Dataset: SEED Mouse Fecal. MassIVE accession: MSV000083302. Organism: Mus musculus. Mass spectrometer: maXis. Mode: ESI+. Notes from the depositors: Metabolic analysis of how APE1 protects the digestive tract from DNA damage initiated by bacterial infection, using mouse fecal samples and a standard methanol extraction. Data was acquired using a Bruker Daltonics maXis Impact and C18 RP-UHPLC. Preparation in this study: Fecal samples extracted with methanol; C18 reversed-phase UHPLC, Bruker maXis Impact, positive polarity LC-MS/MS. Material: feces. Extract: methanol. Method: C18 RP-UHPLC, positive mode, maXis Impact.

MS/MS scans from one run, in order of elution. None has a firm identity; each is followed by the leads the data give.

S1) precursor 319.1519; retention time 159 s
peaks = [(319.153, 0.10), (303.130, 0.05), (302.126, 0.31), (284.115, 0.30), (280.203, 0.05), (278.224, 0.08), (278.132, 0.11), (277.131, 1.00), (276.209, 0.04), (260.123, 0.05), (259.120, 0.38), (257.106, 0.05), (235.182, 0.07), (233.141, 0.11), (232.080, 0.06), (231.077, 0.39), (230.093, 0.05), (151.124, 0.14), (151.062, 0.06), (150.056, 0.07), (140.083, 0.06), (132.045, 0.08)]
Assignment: Tentative composition C14H19N6O3+. A better scan would help confirm this. Confidence 0.75.
Peaks: 319.153 C14H19N6O3+ (precursor); 302.126 C14H16N5O3+ (loss of NH3); 284.115 C14H14N5O2+ (loss of H2O + NH3); 277.131 C13H17N4O3+ (loss of CH2N2); 259.120 C13H15N4O2+ (loss of CH4N2O); 257.106 C13H13N4O2+ (loss of CH6N2O); 233.141 C12H17N4O+ (loss of C2H2N2O2); 231.077 C12H11N2O3+ (loss of C2H8N4); 230.093 C12H12N3O2+ (loss of C2H7N3O); 151.124 C9H15N2+; 151.062 C6H7N4O+; 150.056 C8H8NO2+; 140.083 C6H10N3O+; 132.045 C8H6NO+

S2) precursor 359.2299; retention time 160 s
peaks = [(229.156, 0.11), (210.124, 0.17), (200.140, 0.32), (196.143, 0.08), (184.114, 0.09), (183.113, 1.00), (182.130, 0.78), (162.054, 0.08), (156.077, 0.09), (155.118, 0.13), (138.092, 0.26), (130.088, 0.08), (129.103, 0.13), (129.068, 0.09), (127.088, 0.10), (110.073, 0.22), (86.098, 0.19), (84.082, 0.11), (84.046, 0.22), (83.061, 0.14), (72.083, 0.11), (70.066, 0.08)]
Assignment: [M+H]+ of C16H30N4O5; a weak lead is Gln-Val-Leu, CC(C)CC(NC(=O)C(NC(=O)C(N)CCC(N)=O)C(C)C)C(=O)O or something close to it. Confidence 0.51.
Candidates for C16H30N4O5 [M+H]+, with the chance of each: Gln-Val-Leu, CC(C)CC(NC(=O)C(NC(=O)C(N)CCC(N)=O)C(C)C)C(=O)O: 0.37; Gln-Val-Ile, CCC(C)C(NC(=O)C(NC(=O)C(N)CCC(N)=O)C(C)C)C(=O)O: 0.11; not listed: 0.52
Peaks: 229.156 C11H21N2O3+; 210.124 C10H16N3O2+; 200.140 C9H18N3O2+; 183.113 C9H15N2O2+; 182.130 C9H16N3O+; 156.077 C6H10N3O2+; 155.118 C8H15N2O+; 138.092 C8H12NO+; 130.088 C6H12NO2+; 129.103 C6H13N2O+; 127.088 C6H11N2O+; 110.073 C5H8N3+; 86.098 C5H12N+; 84.082 C5H10N+; 84.046 C4H6NO+; 83.061 C4H7N2+; 70.066 C4H8N+

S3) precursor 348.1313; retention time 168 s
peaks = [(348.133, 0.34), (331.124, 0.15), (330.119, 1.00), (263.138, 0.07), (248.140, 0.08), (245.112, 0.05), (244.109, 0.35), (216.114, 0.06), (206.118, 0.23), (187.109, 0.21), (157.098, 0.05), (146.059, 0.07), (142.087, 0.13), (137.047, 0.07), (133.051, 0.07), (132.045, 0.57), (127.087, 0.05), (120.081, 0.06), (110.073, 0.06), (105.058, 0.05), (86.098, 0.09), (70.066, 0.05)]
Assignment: Low-mass fragments fit 120.081 C8H10N+.

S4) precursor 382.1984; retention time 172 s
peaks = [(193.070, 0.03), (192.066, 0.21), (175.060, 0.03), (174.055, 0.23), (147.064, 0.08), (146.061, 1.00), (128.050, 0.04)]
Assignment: Tentative composition C16H29N3NaO6+. Another ion of the same compound would help confirm this. Confidence 0.68.
Peaks: 192.066 C10H10NO3+; 174.055 C10H8NO2+; 146.061 C9H8NO+; 128.050 C9H6N+

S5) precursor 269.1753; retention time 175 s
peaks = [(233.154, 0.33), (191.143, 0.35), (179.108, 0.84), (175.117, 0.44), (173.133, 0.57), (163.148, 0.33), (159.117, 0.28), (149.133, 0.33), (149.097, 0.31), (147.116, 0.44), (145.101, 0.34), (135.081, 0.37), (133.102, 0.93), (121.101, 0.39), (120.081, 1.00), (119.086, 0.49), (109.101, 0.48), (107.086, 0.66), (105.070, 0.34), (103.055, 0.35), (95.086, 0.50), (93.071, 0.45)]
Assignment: Neutral losses: 2 H2O to 233.154. Low-mass fragments fit 149.133 C11H17+, 133.102 C10H13+, 120.081 C8H10N+, 119.086 C9H11+, 107.086 C8H11+, 95.086 C7H11+, 93.071 C7H9+. Possible markers: 120.081 (phenylalanine immonium).

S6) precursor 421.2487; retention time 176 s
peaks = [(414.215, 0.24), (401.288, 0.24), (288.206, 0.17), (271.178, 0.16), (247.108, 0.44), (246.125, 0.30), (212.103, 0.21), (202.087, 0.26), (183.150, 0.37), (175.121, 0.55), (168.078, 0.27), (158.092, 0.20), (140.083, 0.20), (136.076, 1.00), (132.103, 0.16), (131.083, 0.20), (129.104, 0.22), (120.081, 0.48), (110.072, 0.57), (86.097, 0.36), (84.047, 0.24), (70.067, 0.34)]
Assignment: Low-mass fragments fit 120.081 C8H10N+, 86.097 C5H12N+, 70.067 C4H8N+. Possible markers: 120.081 (phenylalanine immonium), 86.097 (leucine or isoleucine immonium), 70.067 (proline immonium).

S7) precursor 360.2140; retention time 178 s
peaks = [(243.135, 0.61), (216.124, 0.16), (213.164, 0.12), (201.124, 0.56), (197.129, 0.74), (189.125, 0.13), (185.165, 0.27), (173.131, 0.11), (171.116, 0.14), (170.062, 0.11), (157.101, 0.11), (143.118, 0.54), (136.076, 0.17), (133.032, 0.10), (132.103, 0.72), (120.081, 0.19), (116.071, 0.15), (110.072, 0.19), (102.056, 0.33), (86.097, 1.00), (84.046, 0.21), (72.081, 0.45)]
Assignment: [M+H]+ of C16H29N3O6; a weak lead is Glu-Leu-Val, CC(C)CC(NC(=O)C(N)CCC(=O)O)C(=O)NC(C(=O)O)C(C)C or something close to it. Confidence 0.51.
Candidates for C16H29N3O6 [M+H]+, with the chance of each: Val-Glu-Leu, CC(C)CC(NC(=O)C(CCC(=O)O)NC(=O)C(N)C(C)C)C(=O)O: 0.11; Glu-Leu-Val, CC(C)CC(NC(=O)C(N)CCC(=O)O)C(=O)NC(C(=O)O)C(C)C: 0.06; Val-Glu-Ile, CCC(C)C(NC(=O)C(CCC(=O)O)NC(=O)C(N)C(C)C)C(=O)O: 0.06; Glu-Val-Leu, CC(C)CC(NC(=O)C(NC(=O)C(N)CCC(=O)O)C(C)C)C(=O)O: 0.04; Glu-Ile-Val, CCC(C)C(NC(=O)C(N)CCC(=O)O)C(=O)NC(C(=O)O)C(C)C: 0.03; not listed: 0.70
Peaks: 243.135 C11H19N2O4+; 216.124 C10H18NO4+; 201.124 C9H17N2O3+; 197.129 C10H17N2O2+; 189.125 C8H17N2O3+; 185.165 C10H21N2O+; 170.062 C11H8NO+; 157.101 C12H13+; 143.118 C7H15N2O+; 136.076 C8H10NO+; 132.103 C6H14NO2+; 120.081 C8H10N+; 116.071 C5H10NO2+; 110.072 C5H8N3+; 102.056 C4H8NO2+; 86.097 C5H12N+; 84.046 C4H6NO+; 72.081 C4H10N+

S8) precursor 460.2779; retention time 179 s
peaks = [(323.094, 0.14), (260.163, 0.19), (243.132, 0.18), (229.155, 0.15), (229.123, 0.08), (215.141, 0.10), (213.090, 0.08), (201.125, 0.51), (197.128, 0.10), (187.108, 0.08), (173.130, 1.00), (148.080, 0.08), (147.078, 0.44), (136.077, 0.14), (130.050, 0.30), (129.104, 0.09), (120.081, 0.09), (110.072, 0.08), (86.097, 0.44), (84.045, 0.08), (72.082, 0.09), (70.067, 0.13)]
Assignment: C20H38N5O7+; most likely C20H37N5O7 as [M+H]+. No structure assigned. Confidence 0.88.
Peaks: 260.163 C11H22N3O4+; 243.132 C6H19N4O6+; 229.155 C11H21N2O3+; 229.123 C15H17O2+; 215.141 C10H19N2O3+; 213.090 C9H13N2O4+; 201.125 C9H17N2O3+; 187.108 C8H15N2O3+; 173.130 C8H17N2O2+; 147.078 C5H11N2O3+; 136.077 C8H10NO+; 130.050 C5H8NO3+; 129.104 C6H13N2O+; 120.081 C8H10N+; 110.072 C5H8N3+; 86.097 C5H12N+; 84.045 C4H6NO+; 72.082 C4H10N+

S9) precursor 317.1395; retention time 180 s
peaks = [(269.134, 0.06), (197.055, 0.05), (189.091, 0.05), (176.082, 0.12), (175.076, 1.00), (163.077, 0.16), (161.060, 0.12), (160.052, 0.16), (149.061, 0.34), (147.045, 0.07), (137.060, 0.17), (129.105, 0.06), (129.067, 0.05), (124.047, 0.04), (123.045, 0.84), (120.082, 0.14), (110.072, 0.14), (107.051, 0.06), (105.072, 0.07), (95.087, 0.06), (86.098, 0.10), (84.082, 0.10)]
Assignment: Low-mass fragments fit 120.082 C8H10N+, 95.087 C7H11+, 86.098 C5H12N+, 84.082 C5H10N+.

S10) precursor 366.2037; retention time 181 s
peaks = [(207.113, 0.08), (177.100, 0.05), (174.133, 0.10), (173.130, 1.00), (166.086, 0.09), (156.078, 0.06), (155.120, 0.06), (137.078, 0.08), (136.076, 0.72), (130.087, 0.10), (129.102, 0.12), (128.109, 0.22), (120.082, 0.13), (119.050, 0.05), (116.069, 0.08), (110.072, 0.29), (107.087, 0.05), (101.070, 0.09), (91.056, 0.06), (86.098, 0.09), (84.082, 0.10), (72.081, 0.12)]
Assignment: C18H28N3O5+; most likely C18H27N3O5 as [M+H]+. No structure assigned. Confidence 0.73.
Peaks: 207.113 C11H15N2O2+; 173.130 C8H17N2O2+; 166.086 C9H12NO2+; 156.078 C6H10N3O2+; 155.120 C8H15N2O+; 136.076 C8H10NO+; 130.087 C6H12NO2+; 129.102 C6H13N2O+; 128.109 C7H14NO+; 120.082 C8H10N+; 119.050 C8H7O+; 110.072 C5H8N3+; 107.087 C8H11+; 101.070 C4H9N2O+; 86.098 C5H12N+; 84.082 C5H10N+; 72.081 C4H10N+

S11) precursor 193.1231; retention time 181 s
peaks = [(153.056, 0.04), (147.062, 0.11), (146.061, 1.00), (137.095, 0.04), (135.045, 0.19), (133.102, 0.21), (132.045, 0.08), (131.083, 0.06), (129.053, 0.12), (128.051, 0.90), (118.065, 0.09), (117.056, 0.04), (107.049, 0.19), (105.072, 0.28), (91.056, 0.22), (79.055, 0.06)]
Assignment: The ion is C12H17O2+. Some main peaks are unassigned, so the spectrum may be mixed.

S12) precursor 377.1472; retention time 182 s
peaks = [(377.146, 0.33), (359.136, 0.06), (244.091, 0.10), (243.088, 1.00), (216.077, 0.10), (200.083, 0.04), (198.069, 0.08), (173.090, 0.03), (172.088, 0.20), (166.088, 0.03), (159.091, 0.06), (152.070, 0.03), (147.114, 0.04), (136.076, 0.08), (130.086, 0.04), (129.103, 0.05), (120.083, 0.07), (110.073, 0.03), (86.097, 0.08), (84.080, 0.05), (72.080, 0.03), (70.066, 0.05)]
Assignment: Likely Riboflavin, Cc1cc2nc3c(=O)[nH]c(=O)nc-3n(CC(O)C(O)C(O)CO)c2cc1C (C17H20N4O6, [M+H]+). Confidence 0.90.
Candidates for C17H20N4O6 [M+H]+, with the chance of each: Riboflavin, Cc1cc2nc3c(=O)[nH]c(=O)nc-3n(CC(O)C(O)C(O)CO)c2cc1C: 0.90; not listed: 0.10
Peaks: 377.146 C17H21N4O6+ (precursor); 359.136 C17H19N4O5+ (loss of H2O); 216.077 C11H10N3O2+; 200.083 C11H10N3O+; 172.088 C10H10N3+; 136.076 C8H10NO+; 130.086 C6H12NO2+; 129.103 C6H13N2O+; 86.097 C5H12N+; 84.080 C5H10N+; 70.066 C4H8N+

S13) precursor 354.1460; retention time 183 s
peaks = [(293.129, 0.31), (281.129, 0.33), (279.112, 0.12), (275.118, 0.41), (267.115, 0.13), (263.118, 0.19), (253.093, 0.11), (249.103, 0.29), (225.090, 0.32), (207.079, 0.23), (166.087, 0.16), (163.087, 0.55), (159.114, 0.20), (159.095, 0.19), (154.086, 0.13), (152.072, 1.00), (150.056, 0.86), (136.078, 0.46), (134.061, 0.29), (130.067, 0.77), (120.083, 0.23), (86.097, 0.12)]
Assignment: C19H20N3O4+; most likely C19H19N3O4 as [M+H]+. No structure assigned. Confidence 0.85.
Candidates for C19H19N3O4 [M+H]+, with the chance of each: Cc1ncc(CO)c(C2NC(C(=O)O)Cc3c2[nH]c2ccccc32)c1O: 0.46; Cc1ncc(CO)c(C=NC(Cc2c[nH]c3ccccc23)C(=O)O)c1O: 0.09; O=C(O)C1=CC(=CC=NC(Cc2c[nH]c3ccccc23)C(=O)O)CCN1: 0.03; not listed: 0.42
Peaks: 293.129 C18H17N2O2+ (loss of CH3NO2); 281.129 C17H17N2O2+ (loss of C2H3NO2); 275.118 C18H15N2O+ (loss of CH5NO3); 267.115 C16H15N2O2+ (loss of C3H5NO2); 263.118 C17H15N2O+ (loss of C2H5NO3); 249.103 C16H13N2O+; 225.090 C10H13N2O4+; 207.079 C10H11N2O3+; 166.087 C9H12NO2+; 163.087 C9H11N2O+; 154.086 C8H12NO2+; 152.072 C8H10NO2+; 150.056 C8H8NO2+; 136.078 C8H10NO+; 134.061 C8H8NO+; 130.067 C9H8N+; 120.083 C8H10N+; 86.097 C5H12N+

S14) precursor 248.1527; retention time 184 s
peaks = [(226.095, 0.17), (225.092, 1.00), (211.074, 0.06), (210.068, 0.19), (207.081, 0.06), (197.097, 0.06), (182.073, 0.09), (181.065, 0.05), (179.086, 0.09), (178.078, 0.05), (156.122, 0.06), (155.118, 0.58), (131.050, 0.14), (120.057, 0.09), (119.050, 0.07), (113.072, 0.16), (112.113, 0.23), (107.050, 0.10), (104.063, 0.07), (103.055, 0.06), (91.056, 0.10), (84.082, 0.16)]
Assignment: Low-mass fragments fit 113.072 C5H9N2O+, 112.113 C7H14N+, 84.082 C5H10N+. Possible markers: 84.082 (lysine or pipecolate immonium).

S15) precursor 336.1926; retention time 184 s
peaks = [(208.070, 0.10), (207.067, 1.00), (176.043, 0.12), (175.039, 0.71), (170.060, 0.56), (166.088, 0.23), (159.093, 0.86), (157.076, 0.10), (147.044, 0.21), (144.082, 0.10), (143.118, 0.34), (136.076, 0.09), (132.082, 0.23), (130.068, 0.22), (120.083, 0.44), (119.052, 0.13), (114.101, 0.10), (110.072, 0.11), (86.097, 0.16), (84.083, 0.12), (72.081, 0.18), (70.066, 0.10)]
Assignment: Tentative composition C17H26N3O4+. Confidence 0.54.
Peaks: 207.067 C11H11O4+; 170.060 C11H8NO+; 166.088 C9H12NO2+; 159.093 C10H11N2+; 157.076 C10H9N2+; 147.044 C9H7O2+; 144.082 C10H10N+; 143.118 C7H15N2O+; 136.076 C8H10NO+; 132.082 C9H10N+; 120.083 C8H10N+; 110.072 C5H8N3+; 86.097 C5H12N+; 72.081 C4H10N+; 70.066 C4H8N+

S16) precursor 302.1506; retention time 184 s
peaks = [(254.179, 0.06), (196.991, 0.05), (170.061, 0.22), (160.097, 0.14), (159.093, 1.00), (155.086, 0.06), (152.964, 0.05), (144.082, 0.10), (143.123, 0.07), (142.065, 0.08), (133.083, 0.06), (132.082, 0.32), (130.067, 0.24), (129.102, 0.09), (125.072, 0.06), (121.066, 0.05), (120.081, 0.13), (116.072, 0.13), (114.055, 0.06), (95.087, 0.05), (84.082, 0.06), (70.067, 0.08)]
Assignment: Likely trp-pro, NC(Cc1c[nH]c2ccccc12)C(=O)N1CCCC1C(=O)O or a close isomer (C16H19N3O3, [M+H]+). Confidence 0.80.
Candidates for C16H19N3O3 [M+H]+, with the chance of each: trp-pro, NC(Cc1c[nH]c2ccccc12)C(=O)N1CCCC1C(=O)O: 0.80; not listed: 0.20
Peaks: 170.061 C11H8NO+; 159.093 C10H11N2+; 155.086 C12H11+; 144.082 C10H10N+; 132.082 C9H10N+; 130.067 C9H8N+; 129.102 C6H13N2O+; 125.072 C6H9N2O+; 121.066 C8H9O+; 120.081 C8H10N+; 116.072 C5H10NO2+; 114.055 C5H8NO2+; 95.087 C7H11+; 84.082 C5H10N+

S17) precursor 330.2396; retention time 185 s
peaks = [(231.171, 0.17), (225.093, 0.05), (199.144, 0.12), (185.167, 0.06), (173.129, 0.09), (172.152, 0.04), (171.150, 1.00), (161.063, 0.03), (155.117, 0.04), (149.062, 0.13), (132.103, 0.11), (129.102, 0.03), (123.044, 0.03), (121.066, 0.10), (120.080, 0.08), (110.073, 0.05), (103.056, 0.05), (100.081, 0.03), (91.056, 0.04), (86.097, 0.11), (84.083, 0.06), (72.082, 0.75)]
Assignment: C16H32N3O4+; most likely C16H31N3O4 as [M+H]+. No structure assigned. Confidence 0.93.
Candidates for C16H31N3O4 [M+H]+, with the chance of each: Val-Val-Leu, CC(C)CC(NC(=O)C(NC(=O)C(N)C(C)C)C(C)C)C(=O)O: 0.29; Val-Val-Ile, CCC(C)C(NC(=O)C(NC(=O)C(N)C(C)C)C(C)C)C(=O)O: 0.18; not listed: 0.53
Peaks: 231.171 C11H23N2O3+ (loss of C5H9NO); 199.144 C10H19N2O2+; 185.167 C10H21N2O+; 173.129 C8H17N2O2+; 171.150 C9H19N2O+; 149.062 C9H9O2+; 132.103 C6H14NO2+; 121.066 C8H9O+; 120.080 C8H10N+; 103.056 C8H7+; 86.097 C5H12N+; 72.082 C4H10N+

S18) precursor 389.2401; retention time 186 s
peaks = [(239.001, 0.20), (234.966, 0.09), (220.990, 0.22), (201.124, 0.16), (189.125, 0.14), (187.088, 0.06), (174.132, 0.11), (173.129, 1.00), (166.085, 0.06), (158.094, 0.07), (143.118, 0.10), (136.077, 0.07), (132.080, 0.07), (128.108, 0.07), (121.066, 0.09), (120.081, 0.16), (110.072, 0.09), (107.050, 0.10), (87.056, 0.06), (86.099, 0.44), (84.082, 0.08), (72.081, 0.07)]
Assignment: Tentative composition C17H33N4O6+. Confidence 0.69.
Peaks: 201.124 C9H17N2O3+; 189.125 C8H17N2O3+; 187.088 C11H11N2O+; 173.129 C8H17N2O2+; 158.094 C6H12N3O2+; 143.118 C7H15N2O+; 136.077 C8H10NO+; 132.080 C9H10N+; 128.108 C7H14NO+; 121.066 C8H9O+; 120.081 C8H10N+; 110.072 C5H8N3+; 107.050 C7H7O+; 87.056 C3H7N2O+; 84.082 C5H10N+; 72.081 C4H10N+

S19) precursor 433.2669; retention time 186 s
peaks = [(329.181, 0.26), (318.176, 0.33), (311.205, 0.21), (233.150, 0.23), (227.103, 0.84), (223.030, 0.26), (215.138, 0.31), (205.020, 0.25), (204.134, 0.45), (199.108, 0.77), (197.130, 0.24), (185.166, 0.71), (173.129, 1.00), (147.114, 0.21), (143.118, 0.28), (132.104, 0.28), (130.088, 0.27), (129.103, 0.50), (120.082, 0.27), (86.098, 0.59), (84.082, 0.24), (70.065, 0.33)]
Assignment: Low-mass fragments fit 132.104 C6H14NO2+, 120.082 C8H10N+, 86.098 C5H12N+, 84.082 C5H10N+, 70.065 C4H8N+. Possible markers: 120.082 (phenylalanine immonium), 86.098 (leucine or isoleucine immonium), 84.082 (lysine or pipecolate immonium).

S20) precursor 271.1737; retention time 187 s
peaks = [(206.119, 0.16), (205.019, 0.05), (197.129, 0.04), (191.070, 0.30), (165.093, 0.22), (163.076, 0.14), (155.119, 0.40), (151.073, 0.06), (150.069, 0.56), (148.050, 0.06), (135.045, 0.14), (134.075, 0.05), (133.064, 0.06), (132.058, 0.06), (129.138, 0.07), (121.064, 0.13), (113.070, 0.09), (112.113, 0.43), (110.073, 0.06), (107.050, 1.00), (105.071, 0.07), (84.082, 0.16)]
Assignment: Low-mass fragments fit 129.138 C7H17N2+, 112.113 C7H14N+, 84.082 C5H10N+. Possible markers: 84.082 (lysine or pipecolate immonium).

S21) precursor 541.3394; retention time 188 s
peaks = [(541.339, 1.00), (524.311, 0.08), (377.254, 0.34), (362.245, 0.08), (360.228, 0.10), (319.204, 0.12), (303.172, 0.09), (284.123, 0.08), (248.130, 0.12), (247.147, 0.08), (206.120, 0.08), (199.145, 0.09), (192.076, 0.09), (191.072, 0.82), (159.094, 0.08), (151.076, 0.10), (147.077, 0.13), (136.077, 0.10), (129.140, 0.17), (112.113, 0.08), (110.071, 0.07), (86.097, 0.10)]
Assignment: Tentative composition C30H45N4O5+. Confidence 0.75.
Peaks: 541.339 C30H45N4O5+ (precursor); 524.311 C30H42N3O5+ (loss of NH3); 377.254 C20H33N4O3+; 362.245 C20H32N3O3+; 360.228 C20H30N3O3+; 319.204 C18H27N2O3+; 303.172 C17H23N2O3+; 248.130 C14H18NO3+; 247.147 C14H19N2O2+; 206.120 C12H16NO2+; 199.145 C10H19N2O2+; 191.072 C11H11O3+; 159.094 C10H11N2+; 151.076 C9H11O2+; 147.077 C5H11N2O3+; 136.077 C8H10NO+; 129.140 C7H17N2+; 112.113 C7H14N+; 110.071 C5H8N3+; 86.097 C5H12N+

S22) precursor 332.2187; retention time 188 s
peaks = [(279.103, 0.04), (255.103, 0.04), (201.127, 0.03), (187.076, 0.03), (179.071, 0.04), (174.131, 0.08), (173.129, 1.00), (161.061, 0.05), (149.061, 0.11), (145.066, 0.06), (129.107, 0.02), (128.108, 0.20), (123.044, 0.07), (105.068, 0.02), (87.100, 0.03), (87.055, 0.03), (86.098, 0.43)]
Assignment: [M+H]+ of C15H29N3O5; a weak lead is Ser-Ile-Leu, CCC(C)C(NC(=O)C(N)CO)C(=O)NC(CC(C)C)C(=O)O or something close to it. Confidence 0.51.
Candidates for C15H29N3O5 [M+H]+, with the chance of each: Ser-Ile-Ile, CCC(C)C(NC(=O)C(NC(=O)C(N)CO)C(C)CC)C(=O)O: 0.16; Ser-Ile-Leu, CCC(C)C(NC(=O)C(N)CO)C(=O)NC(CC(C)C)C(=O)O: 0.10; Ser-Leu-Leu, CC(C)CC(NC(=O)C(CC(C)C)NC(=O)C(N)CO)C(=O)O: 0.04; Ser-Leu-Ile, CCC(C)C(NC(=O)C(CC(C)C)NC(=O)C(N)CO)C(=O)O: 0.04; not listed: 0.66
Peaks: 173.129 C8H17N2O2+; 161.061 C10H9O2+; 149.061 C9H9O2+; 145.066 C10H9O+; 128.108 C7H14NO+; 123.044 C7H7O2+; 86.098 C5H12N+
